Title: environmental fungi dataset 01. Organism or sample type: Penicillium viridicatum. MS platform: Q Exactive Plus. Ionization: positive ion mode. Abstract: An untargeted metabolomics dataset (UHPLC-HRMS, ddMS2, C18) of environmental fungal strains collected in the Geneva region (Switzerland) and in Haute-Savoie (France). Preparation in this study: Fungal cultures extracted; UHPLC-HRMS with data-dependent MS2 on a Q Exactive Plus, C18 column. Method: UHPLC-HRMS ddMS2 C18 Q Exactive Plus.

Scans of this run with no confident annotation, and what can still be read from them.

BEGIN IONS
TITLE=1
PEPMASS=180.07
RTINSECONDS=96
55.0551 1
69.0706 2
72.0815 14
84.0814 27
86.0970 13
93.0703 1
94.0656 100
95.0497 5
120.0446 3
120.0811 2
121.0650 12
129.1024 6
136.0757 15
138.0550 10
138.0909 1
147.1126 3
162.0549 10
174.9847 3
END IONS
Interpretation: Fragments with one fitting formula: 86.0970 C5H12N+, 84.0814 C5H10N+.

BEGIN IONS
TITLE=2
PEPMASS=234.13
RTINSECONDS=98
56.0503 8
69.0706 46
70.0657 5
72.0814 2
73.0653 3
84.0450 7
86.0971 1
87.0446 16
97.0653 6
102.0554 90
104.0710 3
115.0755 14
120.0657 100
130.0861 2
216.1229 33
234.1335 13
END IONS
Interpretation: No annotation.

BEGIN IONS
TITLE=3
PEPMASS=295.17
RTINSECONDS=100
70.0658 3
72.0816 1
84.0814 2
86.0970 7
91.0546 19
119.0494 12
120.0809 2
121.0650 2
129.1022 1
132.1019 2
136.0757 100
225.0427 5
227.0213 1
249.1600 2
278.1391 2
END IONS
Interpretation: Fragments with one fitting formula: 91.0546 C7H7+, 86.0970 C5H12N+.
